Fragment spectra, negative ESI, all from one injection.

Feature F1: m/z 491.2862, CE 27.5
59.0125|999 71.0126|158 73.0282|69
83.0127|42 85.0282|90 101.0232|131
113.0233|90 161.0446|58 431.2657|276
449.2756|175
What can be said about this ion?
Neutral losses: C2H2O to 449.2756, C2H4O2 to 431.2657.

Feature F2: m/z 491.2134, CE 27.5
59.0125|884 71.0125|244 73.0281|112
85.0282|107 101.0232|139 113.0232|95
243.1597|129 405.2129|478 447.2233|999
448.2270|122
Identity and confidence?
Best ion formula, uncertain: C22H35O12-. The call may need more than this one scan.

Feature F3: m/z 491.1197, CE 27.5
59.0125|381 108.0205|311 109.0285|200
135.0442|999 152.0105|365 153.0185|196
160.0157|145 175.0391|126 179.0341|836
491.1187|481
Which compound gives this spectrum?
Small ions: 108.0205 C4H2N3O-. Formula candidates: C16H23N6O10S- 0.15.

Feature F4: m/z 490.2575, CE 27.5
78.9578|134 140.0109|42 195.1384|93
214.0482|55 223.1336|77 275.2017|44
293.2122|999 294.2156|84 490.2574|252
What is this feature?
Tentatively the lipid LPE 18:3;O (C23H42NO8P, [M-H]-). Confidence 0.89.
Fragment ions: m/z 490.2574 C23H41NO8P- precursor | m/z 293.2122 C18H29O3- loss of C5H12NO5P | m/z 275.2017 C18H27O2- | m/z 223.1336 C13H19O3- | m/z 214.0482 C5H13NO6P- | m/z 195.1384 C12H19O2-

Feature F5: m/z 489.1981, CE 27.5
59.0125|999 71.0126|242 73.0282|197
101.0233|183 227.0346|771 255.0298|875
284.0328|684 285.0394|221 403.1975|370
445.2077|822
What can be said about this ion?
Likely formula C22H34O12 ([M-H]-, ion C22H33O12-).

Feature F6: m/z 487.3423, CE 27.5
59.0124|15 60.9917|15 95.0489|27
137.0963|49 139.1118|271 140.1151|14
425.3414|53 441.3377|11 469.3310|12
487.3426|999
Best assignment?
Likely formula C30H48O5 ([M-H]-, ion C30H47O5-).

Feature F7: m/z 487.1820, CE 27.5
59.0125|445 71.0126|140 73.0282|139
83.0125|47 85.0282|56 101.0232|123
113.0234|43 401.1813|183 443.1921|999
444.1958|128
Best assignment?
Neutral losses: CO2 to 443.1921, C3H2O3 to 401.1813.

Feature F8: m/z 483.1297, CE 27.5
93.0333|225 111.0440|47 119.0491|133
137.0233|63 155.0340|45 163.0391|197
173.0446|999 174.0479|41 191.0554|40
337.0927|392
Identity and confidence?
No annotation.

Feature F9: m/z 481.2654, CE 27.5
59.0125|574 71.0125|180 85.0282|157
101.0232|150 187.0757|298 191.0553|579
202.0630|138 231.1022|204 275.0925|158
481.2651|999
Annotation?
Best ion formula, uncertain: C22H41O11-.

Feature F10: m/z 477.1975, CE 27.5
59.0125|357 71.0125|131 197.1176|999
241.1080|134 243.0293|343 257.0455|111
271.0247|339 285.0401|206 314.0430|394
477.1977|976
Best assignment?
Best ion formula, uncertain: C21H33O12-. The call may need more than this one scan. Confidence 0.53.
Ranked candidates for C19H30O10 [M+CH3COO]-: COc1cc(CCCO)ccc1OC(CO)COC1OC(CO)C(O)C(O)C1O (24%) | something else (76%)
Fragment ions: m/z 477.1977 C21H33O12- precursor | m/z 257.0455 C14H9O5- | m/z 243.0293 C13H7O5- | m/z 241.1080 C12H17O5- | m/z 197.1176 C11H17O3-

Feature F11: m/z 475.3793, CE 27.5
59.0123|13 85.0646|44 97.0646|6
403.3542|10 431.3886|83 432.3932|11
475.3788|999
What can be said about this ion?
Likely formula C30H52O4 ([M-H]-, ion C30H51O4-). Confidence 0.89.
Ranked candidates for C30H52O4 [M-H]-: CC(C)CCCC(C)C1CCC2(C)C3CCC(C(C)(C)C(=O)O)C(C)(CC(=O)O)C3CCC12C (46%) | CC(C)CCCC(C)C1CCC2(C(=O)O)C3C(O)CC4C(C)(C)C(O)CCC4(C)C3CCC12C (14%) | something else (40%)
Fragment ions: m/z 475.3788 C30H51O4- precursor | m/z 431.3886 C29H51O2- loss of CO2

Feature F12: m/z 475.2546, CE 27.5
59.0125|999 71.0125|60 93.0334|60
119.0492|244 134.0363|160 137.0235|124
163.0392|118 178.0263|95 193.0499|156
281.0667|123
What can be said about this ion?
Best ion formula, uncertain: C23H39O10-.

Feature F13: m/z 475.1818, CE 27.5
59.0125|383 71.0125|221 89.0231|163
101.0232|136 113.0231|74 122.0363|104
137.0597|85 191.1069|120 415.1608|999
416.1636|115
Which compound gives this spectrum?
Neutral losses: C2H4O2 to 415.1608. Small ions: 122.0363 C5H4N3O-.

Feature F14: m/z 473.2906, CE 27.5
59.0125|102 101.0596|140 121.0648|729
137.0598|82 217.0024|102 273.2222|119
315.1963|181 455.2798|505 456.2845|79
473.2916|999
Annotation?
Likely formula C28H42O6 ([M-H]-, ion C28H41O6-).

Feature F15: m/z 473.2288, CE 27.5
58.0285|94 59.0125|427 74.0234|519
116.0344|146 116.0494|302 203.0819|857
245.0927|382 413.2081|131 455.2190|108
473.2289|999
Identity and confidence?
The ion is C25H33N2O7-.

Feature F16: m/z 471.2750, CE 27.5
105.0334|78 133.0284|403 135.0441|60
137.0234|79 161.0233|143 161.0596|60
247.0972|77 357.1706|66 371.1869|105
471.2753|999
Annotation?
Likely formula C28H40O6 ([M-H]-, ion C28H39O6-).

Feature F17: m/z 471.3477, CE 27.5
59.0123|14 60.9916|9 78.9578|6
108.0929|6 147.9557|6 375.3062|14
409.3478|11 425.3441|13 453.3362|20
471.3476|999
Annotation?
The ion is C30H47O4-.

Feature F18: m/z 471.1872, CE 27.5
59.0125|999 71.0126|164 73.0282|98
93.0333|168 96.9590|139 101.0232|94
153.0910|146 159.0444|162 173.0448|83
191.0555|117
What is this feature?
Likely formula C22H32O11 ([M-H]-, ion C22H31O11-).

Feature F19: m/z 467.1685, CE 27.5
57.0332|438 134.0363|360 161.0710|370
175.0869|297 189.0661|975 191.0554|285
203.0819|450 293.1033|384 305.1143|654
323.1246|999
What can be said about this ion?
Unknown.

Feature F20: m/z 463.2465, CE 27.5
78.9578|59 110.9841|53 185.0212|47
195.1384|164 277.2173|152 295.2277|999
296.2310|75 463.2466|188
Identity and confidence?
Likely formula C22H41O8P ([M-H]-, ion C22H40O8P-). Class: Glycerophospholipids. Confidence 0.84.
Ranked candidates for C22H41O8P [M-H]-: CCCCCC1OC1CC=CCCCCCCCC(=O)OCC(O)COP(=O)(O)OC (in silico) (17%) | CCCCCC(O)C=CC=CCCCCCCCC(=O)OC(CO)COP(=O)(O)OC (in silico) (3%) | something else (80%)
Fragment ions: m/z 463.2466 C22H40O8P- precursor | m/z 295.2277 C18H31O3- loss of C4H9O5P | m/z 277.2173 C18H29O2- loss of C4H11O6P | m/z 195.1384 C12H19O2-

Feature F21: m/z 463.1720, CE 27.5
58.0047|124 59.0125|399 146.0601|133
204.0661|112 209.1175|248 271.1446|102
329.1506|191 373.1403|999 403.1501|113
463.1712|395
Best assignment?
Best ion formula, uncertain: C22H27N2O9-. Confidence 0.59.
Fragment ions: m/z 463.1712 C22H27N2O9- precursor | m/z 373.1403 C19H21N2O6- loss of C3H6O3 | m/z 329.1506 C18H21N2O4- loss of C4H6O5 | m/z 271.1446 C16H19N2O2- loss of C6H8O7 | m/z 204.0661 C11H10NO3-

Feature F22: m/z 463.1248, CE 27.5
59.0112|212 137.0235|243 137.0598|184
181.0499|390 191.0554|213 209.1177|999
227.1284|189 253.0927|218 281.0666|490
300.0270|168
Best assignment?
Likely formula C22H24O11 ([M-H]-, ion C22H23O11-). Confidence 0.81.
Fragment ions: m/z 300.0270 C15H8O7-• | m/z 281.0666 C13H13O7- loss of C9H10O4 | m/z 209.1177 C12H17O3- | m/z 191.0554 C7H11O6- | m/z 181.0499 C9H9O4-

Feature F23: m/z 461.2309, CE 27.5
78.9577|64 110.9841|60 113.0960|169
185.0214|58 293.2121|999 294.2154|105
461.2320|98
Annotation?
Likely formula C22H39O8P ([M-H]-, ion C22H38O8P-). Class: Glycerophospholipids. Confidence 0.86.
Ranked candidates for C22H39O8P [M-H]-: CCC=CCC1OC1CC=CCCCCCCCC(=O)OCC(O)COP(=O)(O)OC (in silico) (15%) | CCCCCC(=O)C=CC=CCCCCCCCC(=O)OCC(O)COP(=O)(O)OC (in silico) (7%) | something else (78%)
Fragment ions: m/z 461.2320 C22H38O8P- precursor | m/z 293.2121 C18H29O3- loss of C4H9O5P | m/z 185.0214 C4H10O6P-

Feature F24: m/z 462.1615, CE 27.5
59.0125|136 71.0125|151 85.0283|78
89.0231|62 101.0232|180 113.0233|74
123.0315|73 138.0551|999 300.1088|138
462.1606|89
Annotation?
Neutral losses: C6H10O5 to 300.1088, C12H20O10 to 138.0551.

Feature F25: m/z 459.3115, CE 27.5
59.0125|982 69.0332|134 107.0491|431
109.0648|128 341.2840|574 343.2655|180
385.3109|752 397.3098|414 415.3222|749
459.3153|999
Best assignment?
Neutral losses: CO2 to 415.3222, C2H2O3 to 385.3109.

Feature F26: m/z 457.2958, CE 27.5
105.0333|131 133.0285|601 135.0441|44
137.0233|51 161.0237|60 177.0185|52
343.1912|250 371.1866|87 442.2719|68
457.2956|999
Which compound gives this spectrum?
Best ion formula, uncertain: C28H41O5-.

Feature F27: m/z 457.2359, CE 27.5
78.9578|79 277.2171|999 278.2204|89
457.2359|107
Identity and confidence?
Likely formula C23H39O7P ([M-H]-, ion C23H38O7P-). Confidence 0.74.
Fragment ions: m/z 457.2359 C23H38O7P- precursor | m/z 277.2171 C18H29O2- loss of C5H9O5P

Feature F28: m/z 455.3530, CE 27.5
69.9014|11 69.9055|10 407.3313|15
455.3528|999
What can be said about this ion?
The ion is C30H47O3-.

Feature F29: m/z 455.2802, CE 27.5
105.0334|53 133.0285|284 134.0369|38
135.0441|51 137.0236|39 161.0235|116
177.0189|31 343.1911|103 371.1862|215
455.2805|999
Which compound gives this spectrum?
Likely formula C28H40O5 ([M-H]-, ion C28H39O5-).

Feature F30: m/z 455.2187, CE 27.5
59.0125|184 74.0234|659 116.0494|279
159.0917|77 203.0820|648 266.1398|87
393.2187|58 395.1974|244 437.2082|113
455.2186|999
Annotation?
The ion is C25H31N2O6-.

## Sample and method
Source given for the study: Vachellia farnesiana
Mass spectrometer: Q Exactive
Study: Reference metabolome of Vachellia farnesiana, several tissues, redundant spectra removed
